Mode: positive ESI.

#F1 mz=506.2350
279.134 = 10000 <C14H19N2O4+>
327.155 = 7554 <C15H23N2O6+>
116.071 = 7334 <C5H10NO2+>
307.128 = 5864
86.097 = 4048 <C5H12N+>
309.144 = 3428 <C15H21N2O5+>
345.165 = 2715 <C15H25N2O7+>
232.082 = 2444 <C9H14NO6+>
422.193 = 2408 <C20H28N3O7+>
355.150 = 2021 <C16H23N2O7+>
337.139 = 1893
70.065 = 1609 <C4H8N+>
201.124 = 1582 <C9H17N2O3+>
189.007 = 1552
280.137 = 1495
347.044 = 1451
479.085 = 1324
328.158 = 1323
308.132 = 1276
267.018 = 1235
96.044 = 1234 <C5H6NO+>
212.128 = 1219 <C11H18NO3+>
Annotation: Likely formula C21H35N3O11 ([M+H]+, ion C21H36N3O11+). Likely class: Carboxylic acids and derivatives. (p = 0.88). Retention time: 92 s.
Structure candidates for C21H35N3O11 [M+H]+, most likely first: CC(C)CC(NC(=O)C(CC(=O)O)NCC(=O)C(O)C(O)C(O)CO)C(=O)N1CCCC1C(=O)O (in silico) 0.08 | CCC(C)C(NC(=O)C(CC(=O)O)NCC(=O)C(O)C(O)C(O)CO)C(=O)N1CCCC1C(=O)O (in silico) 0.04 | not listed 0.88

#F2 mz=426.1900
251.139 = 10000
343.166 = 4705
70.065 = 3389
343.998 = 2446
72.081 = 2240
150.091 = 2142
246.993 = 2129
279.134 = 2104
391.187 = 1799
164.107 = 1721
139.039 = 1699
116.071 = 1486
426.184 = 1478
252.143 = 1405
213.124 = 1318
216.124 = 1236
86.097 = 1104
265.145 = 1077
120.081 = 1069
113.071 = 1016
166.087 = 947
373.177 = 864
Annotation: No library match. No confident formula. By mass alone: 120.081 C8H10N+, 116.071 C5H10NO2+, 113.071 C5H9N2O+, 86.097 C5H12N+, 72.081 C4H10N+, 70.065 C4H8N+. Retention time: 95 s.

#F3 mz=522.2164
522.217 = 10000 <precursor>
70.066 = 2205
425.164 = 1759 <C17H29O12+>
379.160 = 1721 <C16H27O10+>
326.097 = 1520
343.166 = 1201
264.123 = 1183 <C14H18NO4+>
295.144 = 1182
486.222 = 1160
213.124 = 1159
116.071 = 1012
438.202 = 981
228.102 = 823 <C14H14NO2+>
308.084 = 806 <C7H18NO12+>
237.121 = 754
325.154 = 735 <C16H23NO6+•>
86.097 = 671
198.091 = 665 <C13H12NO+>
120.081 = 518
217.105 = 485
72.081 = 441
492.208 = 427 <C21H34NO12+>
Annotation: Best ion formula, uncertain: C22H36NO13+. A better scan would help confirm this. (p = 0.61). Retention time: 97 s.

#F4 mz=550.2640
304.104 = 10000
235.083 = 9731
322.115 = 4849 <C13H16N5O5+>
417.188 = 4333 <C19H25N6O5+>
435.198 = 3440 <C19H27N6O6+>
70.066 = 2197 <C4H8N+>
217.072 = 1705
407.204 = 1644 <C18H27N6O5+>
305.108 = 1625
116.071 = 1617 <C5H10NO2+>
86.097 = 1578 <C5H12N+>
389.194 = 1504
213.124 = 1418 <C10H17N2O3+>
294.119 = 1244
550.263 = 1237 <precursor>
110.071 = 1230 <C5H8N3+>
236.086 = 1085
274.093 = 883
323.117 = 785
436.202 = 738
190.061 = 648 <C9H8N3O2+>
418.191 = 590
Annotation: Likely formula C24H35N7O8 ([M+H]+, ion C24H36N7O8+). Likely class: Polypeptides. (p = 0.84). Retention time: 100 s.

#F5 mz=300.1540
211.108 = 10000 <C10H15N2O3+>
169.097 = 4053 <C8H13N2O2+>
156.139 = 3875 <C9H18NO+>
141.102 = 2007 <C7H13N2O+>
89.060 = 1820 <C4H9O2+>
133.086 = 1248 <C6H13O3+>
212.111 = 1233
113.035 = 1135 <C4H5N2O2+>
300.152 = 1062
70.066 = 1035 <C4H8N+>
86.097 = 988 <C5H12N+>
116.071 = 881 <C5H10NO2+>
90.055 = 880 <C3H8NO2+>
283.175 = 823
85.040 = 691 <C3H5N2O+>
263.091 = 491
113.107 = 446 <C6H13N2+>
268.070 = 418
95.049 = 405 <C6H7O+>
170.101 = 399
197.081 = 390
197.128 = 376
Annotation: Likely formula C13H21N3O5 ([M+H]+, ion C13H22N3O5+). Likely class: Carboxylic acids and derivatives. (p = 0.81). Retention time: 100 s.

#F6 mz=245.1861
86.097 = 10000 <C5H12N+>
153.091 = 1271 <C9H13O2+>
95.049 = 1266 <C6H7O+>
87.100 = 583
245.186 = 551 <precursor>
211.133 = 508
99.044 = 487 <C5H7O2+>
132.102 = 323
69.070 = 312
211.097 = 272
169.123 = 238
Annotation: Tentatively Leucylleucine, CC(C)CC(N)C(=O)NC(CC(C)C)C(=O)O or a related isomer (C12H24N2O3, [M+H]+). Likely class: Carboxylic acids and derivatives. (p = 0.53). Retention time: 102 s.
Structure candidates for C12H24N2O3 [M+H]+, most likely first: Leucylleucine, CC(C)CC(N)C(=O)NC(CC(C)C)C(=O)O 0.53 | H-Leu-Ile-OH, CCC(C)C(NC(=O)C(N)CC(C)C)C(=O)O 0.05 | H-Ile-Leu-OH, CCC(C)C(N)C(=O)NC(CC(C)C)C(=O)O 0.04 | Isoleucylisoleucine, CCC(C)C(N)C(=O)NC(C(=O)O)C(C)CC 0.03 | not listed 0.35

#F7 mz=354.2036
221.165 = 10000 <C13H21N2O+>
354.203 = 2216 <precursor>
249.160 = 1852 <C14H21N2O2+>
178.123 = 1689 <C11H16NO+>
222.169 = 1439
136.076 = 911 <C8H10NO+>
108.081 = 540 <C7H10N+>
250.163 = 364
311.160 = 355
336.191 = 346
70.066 = 283
206.117 = 261
153.102 = 242
198.076 = 219
Annotation: Best ion formula, uncertain: C17H28N3O5+. (p = 0.73). Retention time: 102 s.

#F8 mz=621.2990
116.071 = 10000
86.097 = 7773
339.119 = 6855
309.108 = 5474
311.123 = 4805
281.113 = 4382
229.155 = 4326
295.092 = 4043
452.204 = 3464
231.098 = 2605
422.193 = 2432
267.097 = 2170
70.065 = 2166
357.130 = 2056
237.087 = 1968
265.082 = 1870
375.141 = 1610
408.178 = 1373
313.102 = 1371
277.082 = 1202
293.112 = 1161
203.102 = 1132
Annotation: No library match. No confident formula. By mass alone: 116.071 C5H10NO2+, 86.097 C5H12N+, 70.065 C4H8N+. Retention time: 104 s.

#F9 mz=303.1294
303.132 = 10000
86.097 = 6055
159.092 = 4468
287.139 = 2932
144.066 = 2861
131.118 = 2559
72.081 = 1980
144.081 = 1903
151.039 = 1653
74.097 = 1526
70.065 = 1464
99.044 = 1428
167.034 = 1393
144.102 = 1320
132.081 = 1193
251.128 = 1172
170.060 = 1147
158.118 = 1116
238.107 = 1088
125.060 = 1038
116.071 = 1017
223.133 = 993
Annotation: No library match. No confident formula. By mass alone: 159.092 C10H11N2+, 144.081 C10H10N+, 144.066 C6H10NO3+, 132.081 C9H10N+, 116.071 C5H10NO2+, 86.097 C5H12N+, 74.097 C4H12N+, 72.081 C4H10N+, 70.065 C4H8N+. Retention time: 108 s.

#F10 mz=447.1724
87.044 = 10000 <C4H7O2+>
70.066 = 8926 <C4H8N+>
213.124 = 7192 <C10H17N2O3+>
116.071 = 2345 <C5H10NO2+>
89.060 = 2234 <C4H9O2+>
86.097 = 1930 <C5H12N+>
447.174 = 1831 <precursor>
113.060 = 1340 <C6H9O2+>
131.070 = 1270 <C6H11O3+>
133.086 = 1227 <C6H13O3+>
110.071 = 892
191.082 = 633 <C10H11N2O2+>
285.121 = 514 <C14H18N2NaO3+>
219.122 = 482 <C10H19O5+>
175.096 = 454 <C8H15O4+>
346.151 = 450 <C15H24NO8+>
363.179 = 441
95.049 = 433 <C6H7O+>
73.029 = 392
177.112 = 387
350.121 = 378
157.086 = 347
Annotation: Likely formula C20H28N2O8 ([M+Na]+, ion C20H28N2NaO8+). Likely class: Carboxylic acids and derivatives. This ion alone may not settle the call. (p = 0.86). Retention time: 109 s.

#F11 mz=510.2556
213.124 = 10000 <C10H17N2O3+>
70.066 = 6660 <C4H8N+>
116.071 = 1783 <C5H10NO2+>
214.127 = 1246
157.097 = 881 <C7H13N2O2+>
185.092 = 775 <C8H13N2O3+>
300.155 = 756 <C13H22N3O5+>
60.045 = 564 <C2H6NO+>
183.113 = 363
86.097 = 350
71.069 = 284
181.049 = 265
75.044 = 255
72.081 = 204
151.039 = 202
Annotation: Best ion formula, uncertain: C23H36N5O8+. (p = 0.51). Retention time: 111 s.

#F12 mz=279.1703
120.081 = 10000 <C8H10N+>
243.123 = 1758
123.081 = 1215 <C8H11O+>
86.097 = 910 <C5H12N+>
121.084 = 829
279.170 = 766 <precursor>
151.076 = 659 <C9H11O2+>
132.102 = 518 <C6H14NO2+>
187.097 = 468
233.165 = 389
244.126 = 363
141.091 = 341
169.086 = 300
95.086 = 280
81.070 = 218
Annotation: Tentatively H-Leu-Phe-OH, CC(C)CC(N)C(=O)NC(Cc1ccccc1)C(=O)O or a related isomer (C15H22N2O3, [M+H]+). A better scan would help confirm this. (p = 0.67). Retention time: 112 s.
Structure candidates for C15H22N2O3 [M+H]+, most likely first: H-Leu-Phe-OH, CC(C)CC(N)C(=O)NC(Cc1ccccc1)C(=O)O 0.27 | not listed 0.73

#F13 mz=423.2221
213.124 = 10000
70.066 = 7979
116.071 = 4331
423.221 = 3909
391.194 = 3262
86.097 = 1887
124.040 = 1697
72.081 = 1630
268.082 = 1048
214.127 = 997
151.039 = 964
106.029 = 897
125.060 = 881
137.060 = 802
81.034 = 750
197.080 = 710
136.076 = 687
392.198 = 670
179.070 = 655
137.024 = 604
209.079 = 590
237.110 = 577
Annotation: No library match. No confident formula. By mass alone: 116.071 C5H10NO2+, 86.097 C5H12N+, 81.034 C5H5O+, 72.081 C4H10N+, 70.066 C4H8N+. Retention time: 113 s.

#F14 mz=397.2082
70.066 = 10000 <C4H8N+>
229.155 = 2465 <C11H21N2O3+>
351.203 = 1378 <C17H27N4O4+>
266.114 = 1328 <C12H16N3O4+>
183.149 = 1296 <C10H19N2O+>
183.113 = 793 <C9H15N2O2+>
116.071 = 594 <C5H10NO2+>
352.206 = 440
86.097 = 380
71.069 = 363
230.158 = 334
213.124 = 289
183.077 = 278
169.061 = 267
156.138 = 240
211.144 = 235
267.118 = 211
Annotation: Likely formula C18H28N4O6 ([M+H]+, ion C18H29N4O6+). Likely class: Polypeptides. (p = 0.89). Retention time: 114 s.
Structure candidates for C18H28N4O6 [M+H]+, most likely first: CCC(C)C(NC(=O)C1CCCN1C(=O)CNC(=O)C1CCC(=O)N1)C(=O)O (in silico) 0.11 | CC(C)CC(NC(=O)C1CCCN1C(=O)CNC(=O)C1CCC(=O)N1)C(=O)O (in silico) 0.03 | not listed 0.86

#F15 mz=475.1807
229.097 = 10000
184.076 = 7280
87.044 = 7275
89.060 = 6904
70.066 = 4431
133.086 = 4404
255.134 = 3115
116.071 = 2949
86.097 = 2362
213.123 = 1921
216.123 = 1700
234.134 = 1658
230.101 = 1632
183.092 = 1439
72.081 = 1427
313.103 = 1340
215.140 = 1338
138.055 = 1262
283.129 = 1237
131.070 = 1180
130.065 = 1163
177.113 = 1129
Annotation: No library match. No confident formula. By mass alone: 130.065 C9H8N+, 116.071 C5H10NO2+, 89.060 C4H9O2+, 87.044 C4H7O2+, 86.097 C5H12N+, 72.081 C4H10N+, 70.066 C4H8N+. Retention time: 114 s.

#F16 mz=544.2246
544.226 = 10000 <precursor>
70.066 = 4639 <C4H8N+>
382.174 = 3093 <C19H25N3NaO4+>
163.076 = 3066 <C10H11O2+>
86.097 = 3049 <C5H12N+>
285.121 = 2666 <C14H18N2NaO3+>
131.049 = 2612 <C9H7O+>
424.184 = 2593 <C21H27N3NaO5+>
167.070 = 2451 <C9H11O3+>
213.124 = 2426 <C10H17N2O3+>
138.053 = 2328 <C5H9NNaO2+>
116.071 = 2078 <C5H10NO2+>
235.106 = 1807 <C10H16N2NaO3+>
283.151 = 1692
192.064 = 1584 <C8H11NNaO3+>
151.039 = 1172 <C8H7O3+>
327.132 = 1159
193.086 = 1104 <C11H13O3+>
508.204 = 1010
230.079 = 905 <C11H13NNaO3+>
188.068 = 892 <C9H11NNaO2+>
229.155 = 811
Annotation: Likely formula C25H35N3O9 ([M+Na]+, ion C25H35N3NaO9+). Likely class: Carboxylic acids and derivatives. This ion alone may not settle the call. (p = 0.84). Retention time: 115 s.

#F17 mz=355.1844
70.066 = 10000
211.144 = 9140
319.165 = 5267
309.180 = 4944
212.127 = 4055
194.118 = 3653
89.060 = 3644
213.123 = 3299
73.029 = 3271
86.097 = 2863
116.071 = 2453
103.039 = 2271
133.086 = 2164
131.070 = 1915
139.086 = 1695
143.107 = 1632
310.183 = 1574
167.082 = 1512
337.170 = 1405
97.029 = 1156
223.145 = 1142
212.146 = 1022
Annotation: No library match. Candidate ion formulas, none certain: C17H27N2O6+ 0.49. Mass differences fit CH2O2 to 309.180. By mass alone: 116.071 C5H10NO2+, 103.039 C4H7O3+, 97.029 C5H5O2+, 89.060 C4H9O2+, 86.097 C5H12N+, 73.029 C3H5O2+, 70.066 C4H8N+. Retention time: 116 s.

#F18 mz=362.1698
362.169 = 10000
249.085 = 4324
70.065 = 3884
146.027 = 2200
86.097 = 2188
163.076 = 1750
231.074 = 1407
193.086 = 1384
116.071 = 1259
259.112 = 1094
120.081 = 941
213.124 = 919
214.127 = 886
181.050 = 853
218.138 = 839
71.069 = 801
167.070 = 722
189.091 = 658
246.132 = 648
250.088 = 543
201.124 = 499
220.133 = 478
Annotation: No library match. No confident formula. By mass alone: 120.081 C8H10N+, 116.071 C5H10NO2+, 86.097 C5H12N+, 70.065 C4H8N+. Retention time: 117 s.

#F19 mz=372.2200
89.060 = 10000 <C4H9O2+>
86.097 = 7065
73.029 = 6934 <C3H5O2+>
133.086 = 6504 <C6H13O3+>
116.071 = 5723
327.201 = 2654 <C14H31O8+>
70.066 = 2074
177.112 = 1653 <C8H17O4+>
240.123 = 1058 <C12H18NO4+>
132.102 = 1041
84.081 = 828
129.055 = 764 <C6H9O3+>
242.149 = 721
196.144 = 719
197.129 = 587
355.196 = 558 <C15H31O9+>
72.081 = 542
90.063 = 495
140.069 = 493
328.204 = 486
87.044 = 482 <C4H7O2+>
134.089 = 438
Annotation: Best ion formula, uncertain: C15H34NO9+. (p = 0.81). Retention time: 117 s.

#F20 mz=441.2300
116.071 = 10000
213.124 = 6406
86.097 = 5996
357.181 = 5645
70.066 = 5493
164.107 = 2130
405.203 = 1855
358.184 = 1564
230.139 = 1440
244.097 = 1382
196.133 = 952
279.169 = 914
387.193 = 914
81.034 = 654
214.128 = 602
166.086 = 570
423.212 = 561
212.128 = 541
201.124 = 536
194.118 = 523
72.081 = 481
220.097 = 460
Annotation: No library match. No confident formula. By mass alone: 116.071 C5H10NO2+, 86.097 C5H12N+, 81.034 C5H5O+, 70.066 C4H8N+. Retention time: 118 s.

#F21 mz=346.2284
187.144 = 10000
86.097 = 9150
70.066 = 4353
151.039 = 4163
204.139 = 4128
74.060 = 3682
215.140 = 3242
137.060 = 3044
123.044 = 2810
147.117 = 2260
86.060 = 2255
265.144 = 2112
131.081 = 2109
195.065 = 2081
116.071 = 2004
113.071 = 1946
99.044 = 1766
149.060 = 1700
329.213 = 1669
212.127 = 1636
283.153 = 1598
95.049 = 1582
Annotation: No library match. No confident formula. By mass alone: 147.117 C11H15+, 131.081 C5H11N2O2+, 116.071 C5H10NO2+, 113.071 C5H9N2O+, 95.049 C6H7O+, 86.097 C5H12N+, 86.060 C4H8NO+, 74.060 C3H8NO+, 70.066 C4H8N+. Retention time: 118 s.

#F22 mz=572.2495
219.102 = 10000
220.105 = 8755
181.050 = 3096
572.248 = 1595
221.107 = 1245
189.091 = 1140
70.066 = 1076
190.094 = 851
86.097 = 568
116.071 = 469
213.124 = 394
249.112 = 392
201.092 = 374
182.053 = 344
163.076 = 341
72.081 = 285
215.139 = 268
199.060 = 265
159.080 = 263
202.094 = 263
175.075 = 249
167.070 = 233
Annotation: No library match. No confident formula. By mass alone: 86.097 C5H12N+, 70.066 C4H8N+. Retention time: 120 s.

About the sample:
Organism: Homo sapiens
Acquired on: Q Exactive
Material: feces
Time: day 14
Extract: ethanol-water (9:1)
Method: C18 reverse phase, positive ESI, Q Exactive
Keywords: SEED, untargeted metabolomics, fecal
Repository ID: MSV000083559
